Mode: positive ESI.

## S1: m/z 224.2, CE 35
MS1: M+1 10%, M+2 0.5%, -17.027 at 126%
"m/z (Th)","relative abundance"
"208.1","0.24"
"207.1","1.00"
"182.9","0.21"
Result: Best ion formula, uncertain: C10H26NO4+. Another ion of the same compound would help confirm this. Retention 27.1 min.

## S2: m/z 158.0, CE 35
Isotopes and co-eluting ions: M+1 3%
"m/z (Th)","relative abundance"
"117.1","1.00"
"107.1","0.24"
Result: Likely inorganic or metal-containing ion. This scan alone may not settle the call. Confidence 0.78. Retention 26.7 min.

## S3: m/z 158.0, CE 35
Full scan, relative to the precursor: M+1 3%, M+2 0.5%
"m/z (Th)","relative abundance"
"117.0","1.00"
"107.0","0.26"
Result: Likely inorganic or metal-containing ion. This scan alone may not settle the call. Confidence 0.78. Retention 27.0 min.

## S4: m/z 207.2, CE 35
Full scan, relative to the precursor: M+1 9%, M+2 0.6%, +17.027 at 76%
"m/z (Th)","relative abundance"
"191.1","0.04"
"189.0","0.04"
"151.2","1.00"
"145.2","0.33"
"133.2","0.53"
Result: Best ion formula, uncertain: C10H23O4+. This scan alone may not settle the call. Retention 27.2 min.

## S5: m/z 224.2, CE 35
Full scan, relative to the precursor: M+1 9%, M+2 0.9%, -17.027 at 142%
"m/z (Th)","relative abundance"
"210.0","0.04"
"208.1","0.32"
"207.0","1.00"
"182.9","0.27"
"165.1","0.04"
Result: Best ion formula, uncertain: C10H26NO4+. Another ion of the same compound would help confirm this. Retention 27.1 min.

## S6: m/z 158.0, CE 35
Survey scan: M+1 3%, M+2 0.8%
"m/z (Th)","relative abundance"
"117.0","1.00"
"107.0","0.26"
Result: Likely inorganic or metal-containing ion. This scan alone may not settle the call. Confidence 0.78. Retention 26.8 min.

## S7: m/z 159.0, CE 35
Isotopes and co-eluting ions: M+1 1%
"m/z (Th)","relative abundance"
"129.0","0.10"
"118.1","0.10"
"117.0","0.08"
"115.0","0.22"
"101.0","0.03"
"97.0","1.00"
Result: Likely inorganic or metal-containing ion. This scan alone may not settle the call. Confidence 0.76. Retention 27.0 min.

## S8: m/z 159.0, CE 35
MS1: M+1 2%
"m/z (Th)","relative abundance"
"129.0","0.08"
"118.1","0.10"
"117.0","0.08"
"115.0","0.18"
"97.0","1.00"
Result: Likely inorganic or metal-containing ion. This scan alone may not settle the call. Confidence 0.78. Retention 26.7 min.

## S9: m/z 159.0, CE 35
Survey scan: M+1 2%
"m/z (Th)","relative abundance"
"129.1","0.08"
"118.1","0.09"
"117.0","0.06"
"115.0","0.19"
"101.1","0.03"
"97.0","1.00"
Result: Likely inorganic or metal-containing ion. This scan alone may not settle the call. Confidence 0.75. Retention 27.1 min.

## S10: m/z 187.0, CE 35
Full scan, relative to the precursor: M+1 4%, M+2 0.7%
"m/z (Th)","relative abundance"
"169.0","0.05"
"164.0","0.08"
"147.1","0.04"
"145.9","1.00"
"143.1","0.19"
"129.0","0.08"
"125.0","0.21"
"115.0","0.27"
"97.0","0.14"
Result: Likely inorganic or metal-containing ion. This scan alone may not settle the call. Confidence 0.78. Retention 26.6 min.

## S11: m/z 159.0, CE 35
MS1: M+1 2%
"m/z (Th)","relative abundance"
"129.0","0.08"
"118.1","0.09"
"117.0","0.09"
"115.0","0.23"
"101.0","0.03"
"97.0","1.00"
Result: Likely inorganic or metal-containing ion. This scan alone may not settle the call. Confidence 0.76. Retention 26.7 min.

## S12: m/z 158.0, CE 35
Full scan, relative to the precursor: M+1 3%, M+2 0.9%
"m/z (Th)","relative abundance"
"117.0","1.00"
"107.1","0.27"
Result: Likely inorganic or metal-containing ion. This scan alone may not settle the call. Confidence 0.78. Retention 26.7 min.

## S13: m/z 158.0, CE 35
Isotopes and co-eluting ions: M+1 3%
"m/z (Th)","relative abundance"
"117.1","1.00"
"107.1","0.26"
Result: Likely inorganic or metal-containing ion. This scan alone may not settle the call. Confidence 0.78. Retention 27.0 min.

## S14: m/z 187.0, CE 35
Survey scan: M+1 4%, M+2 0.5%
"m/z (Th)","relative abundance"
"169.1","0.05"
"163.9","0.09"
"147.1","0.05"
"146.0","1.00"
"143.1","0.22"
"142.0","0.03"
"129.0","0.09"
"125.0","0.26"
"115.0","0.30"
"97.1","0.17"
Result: Likely inorganic or metal-containing ion. This scan alone may not settle the call. Confidence 0.78. Retention 26.7 min.

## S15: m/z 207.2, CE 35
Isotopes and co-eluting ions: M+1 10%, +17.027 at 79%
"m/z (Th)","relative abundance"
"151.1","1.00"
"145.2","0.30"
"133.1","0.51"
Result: Best ion formula, uncertain: C10H23O4+. This scan alone may not settle the call. Retention 27.1 min.

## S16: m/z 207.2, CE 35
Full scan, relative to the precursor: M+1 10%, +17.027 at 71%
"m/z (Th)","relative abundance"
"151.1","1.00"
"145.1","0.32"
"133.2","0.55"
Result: Best ion formula, uncertain: C10H23O4+. This scan alone may not settle the call. Retention 27.1 min.

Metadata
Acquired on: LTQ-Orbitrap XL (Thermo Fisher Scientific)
This injection: a blank or control run
Project: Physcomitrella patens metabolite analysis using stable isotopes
